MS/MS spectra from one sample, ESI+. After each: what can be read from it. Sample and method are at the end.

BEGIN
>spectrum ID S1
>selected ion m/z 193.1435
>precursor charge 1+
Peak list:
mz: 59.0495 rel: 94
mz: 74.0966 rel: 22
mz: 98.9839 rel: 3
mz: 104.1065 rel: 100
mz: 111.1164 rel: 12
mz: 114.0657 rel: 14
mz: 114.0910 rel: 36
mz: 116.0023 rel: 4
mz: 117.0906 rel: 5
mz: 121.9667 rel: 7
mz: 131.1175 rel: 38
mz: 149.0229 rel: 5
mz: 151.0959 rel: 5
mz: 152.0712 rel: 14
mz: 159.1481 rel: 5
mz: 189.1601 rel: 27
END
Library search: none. No confident formula. Small ions: 131.1175 C6H15N2O+, 117.0906 C6H13O2+, 114.0910 C6H12NO+, 74.0966 C4H12N+, 59.0495 C3H7O+. RT = 16.8 min

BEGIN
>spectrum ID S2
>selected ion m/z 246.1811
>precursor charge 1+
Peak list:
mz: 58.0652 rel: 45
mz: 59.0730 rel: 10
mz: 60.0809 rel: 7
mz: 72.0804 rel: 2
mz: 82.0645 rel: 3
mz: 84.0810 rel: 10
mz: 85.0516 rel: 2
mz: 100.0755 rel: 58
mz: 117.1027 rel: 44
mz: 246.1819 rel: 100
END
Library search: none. No confident formula. Small ions: 117.1027 C5H13N2O+, 100.0755 C5H10NO+, 84.0810 C5H10N+, 60.0809 C3H10N+, 58.0652 C3H8N+. Possible markers: 84.0810 (lysine or pipecolate immonium). RT = 16.9 min

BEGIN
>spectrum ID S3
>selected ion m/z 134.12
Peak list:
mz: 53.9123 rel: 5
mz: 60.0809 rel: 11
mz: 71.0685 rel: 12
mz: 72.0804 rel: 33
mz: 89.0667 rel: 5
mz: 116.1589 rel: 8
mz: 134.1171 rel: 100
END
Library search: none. No confident formula. RT = 16.9 min

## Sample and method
Species: Homo sapiens
MS platform: Q Exactive
Study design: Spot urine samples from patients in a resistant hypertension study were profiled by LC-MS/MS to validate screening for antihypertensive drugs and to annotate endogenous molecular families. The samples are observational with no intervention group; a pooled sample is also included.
Run details: method: pHILIC, Q Exactive, positive mode MS/MS; material: urine; clinical group: resistant hypertension patients; smoking: NonSmoker; extract: chloroform/methanol/water (1:3:1)
Dataset: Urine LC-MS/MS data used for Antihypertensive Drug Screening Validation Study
